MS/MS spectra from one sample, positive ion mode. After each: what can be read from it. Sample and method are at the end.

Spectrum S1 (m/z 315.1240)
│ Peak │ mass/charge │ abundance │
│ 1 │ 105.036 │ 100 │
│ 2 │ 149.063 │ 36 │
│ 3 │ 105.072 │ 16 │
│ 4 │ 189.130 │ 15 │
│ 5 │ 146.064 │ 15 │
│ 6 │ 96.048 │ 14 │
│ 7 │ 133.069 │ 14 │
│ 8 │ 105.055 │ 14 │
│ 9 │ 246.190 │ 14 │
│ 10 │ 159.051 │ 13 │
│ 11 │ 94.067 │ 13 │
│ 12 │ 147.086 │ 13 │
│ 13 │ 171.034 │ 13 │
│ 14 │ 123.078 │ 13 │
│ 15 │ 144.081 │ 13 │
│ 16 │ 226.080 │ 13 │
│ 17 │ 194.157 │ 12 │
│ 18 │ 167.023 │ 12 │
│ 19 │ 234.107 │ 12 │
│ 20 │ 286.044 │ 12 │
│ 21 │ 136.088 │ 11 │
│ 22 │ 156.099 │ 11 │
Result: Fragments with one fitting formula: 144.081 C10H10N+, 105.055 C4H9O3+. No formula scored well. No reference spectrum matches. RT 217 s.

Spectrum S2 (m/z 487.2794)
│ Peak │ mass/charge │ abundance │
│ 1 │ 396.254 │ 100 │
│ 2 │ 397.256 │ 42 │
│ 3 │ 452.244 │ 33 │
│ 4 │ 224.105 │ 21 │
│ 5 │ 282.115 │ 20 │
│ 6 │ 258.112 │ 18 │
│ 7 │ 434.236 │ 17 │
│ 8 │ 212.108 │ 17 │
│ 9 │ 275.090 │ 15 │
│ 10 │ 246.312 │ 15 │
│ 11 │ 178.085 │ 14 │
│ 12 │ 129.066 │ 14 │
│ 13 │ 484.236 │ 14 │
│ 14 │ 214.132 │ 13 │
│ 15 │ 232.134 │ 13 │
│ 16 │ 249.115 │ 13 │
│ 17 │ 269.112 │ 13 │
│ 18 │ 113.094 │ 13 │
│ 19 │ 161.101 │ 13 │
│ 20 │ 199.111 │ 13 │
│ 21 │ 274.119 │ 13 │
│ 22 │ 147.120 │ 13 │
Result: Losses from the precursor: H2O + NH3 to 452.244. No formula scored well. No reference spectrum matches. RT 276 s.

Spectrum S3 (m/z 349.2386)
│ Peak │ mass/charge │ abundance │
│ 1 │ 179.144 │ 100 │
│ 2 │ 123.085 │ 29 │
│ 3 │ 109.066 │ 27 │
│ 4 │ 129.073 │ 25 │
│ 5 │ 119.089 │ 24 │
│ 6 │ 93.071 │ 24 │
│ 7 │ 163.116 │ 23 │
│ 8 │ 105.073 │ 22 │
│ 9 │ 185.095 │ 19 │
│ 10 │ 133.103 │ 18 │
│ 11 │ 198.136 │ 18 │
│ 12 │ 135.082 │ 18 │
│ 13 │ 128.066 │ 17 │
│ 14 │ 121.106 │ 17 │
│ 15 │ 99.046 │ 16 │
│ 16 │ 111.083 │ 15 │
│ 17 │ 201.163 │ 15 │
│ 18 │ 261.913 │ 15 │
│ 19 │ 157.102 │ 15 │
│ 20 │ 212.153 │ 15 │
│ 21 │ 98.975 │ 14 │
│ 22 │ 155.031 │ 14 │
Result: Fragments with one fitting formula: 157.102 C12H13+. No formula scored well. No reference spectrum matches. RT 317 s.

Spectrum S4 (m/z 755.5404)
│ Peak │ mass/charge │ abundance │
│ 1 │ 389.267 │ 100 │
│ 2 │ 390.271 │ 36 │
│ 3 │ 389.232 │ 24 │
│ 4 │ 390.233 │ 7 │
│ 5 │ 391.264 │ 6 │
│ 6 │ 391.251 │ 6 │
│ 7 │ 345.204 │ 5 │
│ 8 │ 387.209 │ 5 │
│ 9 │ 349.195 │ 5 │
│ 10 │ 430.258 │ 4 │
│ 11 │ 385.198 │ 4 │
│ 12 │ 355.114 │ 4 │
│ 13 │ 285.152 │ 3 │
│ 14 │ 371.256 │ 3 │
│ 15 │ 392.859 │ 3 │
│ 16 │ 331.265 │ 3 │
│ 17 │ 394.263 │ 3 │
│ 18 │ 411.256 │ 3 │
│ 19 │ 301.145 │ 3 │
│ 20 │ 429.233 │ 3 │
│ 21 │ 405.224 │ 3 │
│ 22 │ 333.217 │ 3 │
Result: Ranked ion formulas (unconfirmed): C41H75N2O10+, score 0.33. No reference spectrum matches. RT 359 s.

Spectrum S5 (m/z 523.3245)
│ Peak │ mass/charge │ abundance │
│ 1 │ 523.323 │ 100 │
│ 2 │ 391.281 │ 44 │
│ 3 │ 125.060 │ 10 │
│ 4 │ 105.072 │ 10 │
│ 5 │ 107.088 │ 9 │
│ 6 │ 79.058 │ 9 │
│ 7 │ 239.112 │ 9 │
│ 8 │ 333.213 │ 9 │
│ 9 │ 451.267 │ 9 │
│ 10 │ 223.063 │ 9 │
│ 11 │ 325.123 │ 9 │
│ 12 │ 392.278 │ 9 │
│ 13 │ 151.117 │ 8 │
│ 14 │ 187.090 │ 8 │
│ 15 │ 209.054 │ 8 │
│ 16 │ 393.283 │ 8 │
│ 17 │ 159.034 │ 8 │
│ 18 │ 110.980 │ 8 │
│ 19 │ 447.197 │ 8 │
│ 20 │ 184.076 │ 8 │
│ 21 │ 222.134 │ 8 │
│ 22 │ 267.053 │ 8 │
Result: Losses from the precursor: C5H8O4 to 391.281. Fragments with one fitting formula: 125.060 C7H9O2+. No formula scored well. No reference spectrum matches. RT 362 s.

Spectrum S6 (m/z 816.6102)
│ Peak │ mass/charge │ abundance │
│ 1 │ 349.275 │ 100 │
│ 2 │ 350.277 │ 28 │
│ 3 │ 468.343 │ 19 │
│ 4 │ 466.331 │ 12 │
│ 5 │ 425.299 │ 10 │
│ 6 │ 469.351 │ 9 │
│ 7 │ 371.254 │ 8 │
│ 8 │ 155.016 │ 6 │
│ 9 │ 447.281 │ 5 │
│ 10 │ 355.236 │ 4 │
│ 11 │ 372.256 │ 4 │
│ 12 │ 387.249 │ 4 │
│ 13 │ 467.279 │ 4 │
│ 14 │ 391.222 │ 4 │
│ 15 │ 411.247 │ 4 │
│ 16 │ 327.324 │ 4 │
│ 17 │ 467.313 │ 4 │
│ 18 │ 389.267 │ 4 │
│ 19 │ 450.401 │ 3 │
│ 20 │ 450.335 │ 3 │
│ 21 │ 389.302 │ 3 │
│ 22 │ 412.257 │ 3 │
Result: Ion formula probably C45H87NO9P+. RT 419 s.
Peak assignments: 469.351: C27H49O6+ | 468.343: C23H51NO6P+ | 467.279: C22H44O8P+ | 466.331: C23H49NO6P+ | 387.249: C17H40O7P+ | 371.254: C17H40O6P+ | 349.275: C22H37O3+

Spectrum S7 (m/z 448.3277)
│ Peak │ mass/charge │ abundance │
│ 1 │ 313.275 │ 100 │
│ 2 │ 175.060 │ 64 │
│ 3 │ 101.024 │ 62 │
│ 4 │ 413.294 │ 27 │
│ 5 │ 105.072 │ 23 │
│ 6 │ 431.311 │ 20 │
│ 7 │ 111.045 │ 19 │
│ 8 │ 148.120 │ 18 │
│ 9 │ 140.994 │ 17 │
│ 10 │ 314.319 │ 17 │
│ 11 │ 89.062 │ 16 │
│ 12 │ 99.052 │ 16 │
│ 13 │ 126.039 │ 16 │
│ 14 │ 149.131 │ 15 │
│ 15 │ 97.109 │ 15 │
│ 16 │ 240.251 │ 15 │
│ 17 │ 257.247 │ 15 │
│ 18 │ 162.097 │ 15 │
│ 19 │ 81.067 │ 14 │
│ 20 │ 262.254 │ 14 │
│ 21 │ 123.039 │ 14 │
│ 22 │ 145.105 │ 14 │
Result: Fragments with one fitting formula: 101.024 C4H5O3+. No formula scored well. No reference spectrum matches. RT 469 s.

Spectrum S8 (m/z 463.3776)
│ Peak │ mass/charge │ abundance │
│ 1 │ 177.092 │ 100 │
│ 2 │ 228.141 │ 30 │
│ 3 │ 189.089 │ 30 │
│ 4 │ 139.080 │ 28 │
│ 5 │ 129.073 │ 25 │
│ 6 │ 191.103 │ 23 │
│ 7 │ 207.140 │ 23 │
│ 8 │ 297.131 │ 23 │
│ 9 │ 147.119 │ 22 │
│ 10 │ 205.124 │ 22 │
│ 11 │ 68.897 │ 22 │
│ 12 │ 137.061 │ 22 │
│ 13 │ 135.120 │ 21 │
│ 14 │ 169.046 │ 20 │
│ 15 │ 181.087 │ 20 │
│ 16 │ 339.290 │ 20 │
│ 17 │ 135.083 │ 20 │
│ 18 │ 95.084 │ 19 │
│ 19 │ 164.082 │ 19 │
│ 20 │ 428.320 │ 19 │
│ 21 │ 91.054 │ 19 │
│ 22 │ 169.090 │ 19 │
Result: Ion formula probably C29H51O4+. Much of the strong signal is not assigned to this ion. RT 502 s.

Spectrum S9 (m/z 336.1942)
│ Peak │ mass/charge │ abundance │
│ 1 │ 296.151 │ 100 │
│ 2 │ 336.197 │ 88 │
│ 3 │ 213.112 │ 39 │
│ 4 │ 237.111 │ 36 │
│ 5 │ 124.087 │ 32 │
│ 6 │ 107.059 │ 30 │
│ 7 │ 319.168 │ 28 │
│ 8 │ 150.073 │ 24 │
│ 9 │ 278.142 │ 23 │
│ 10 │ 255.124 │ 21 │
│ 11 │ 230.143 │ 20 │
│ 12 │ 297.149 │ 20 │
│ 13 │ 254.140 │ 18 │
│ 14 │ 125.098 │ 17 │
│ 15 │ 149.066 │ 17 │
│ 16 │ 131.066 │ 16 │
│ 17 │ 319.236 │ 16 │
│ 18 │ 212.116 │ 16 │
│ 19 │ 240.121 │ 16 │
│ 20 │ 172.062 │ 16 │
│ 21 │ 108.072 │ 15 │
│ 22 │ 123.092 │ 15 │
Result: Losses from the precursor: NH3 to 319.168. Fragments with one fitting formula: 124.087 C6H10N3+, 123.092 C7H11N2+. No formula scored well. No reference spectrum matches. RT 788 s.

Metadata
Species named by the depositors: Porites
MS platform: maXis
Method: maXis QTOF
Title: Coral Interface Metabolomics
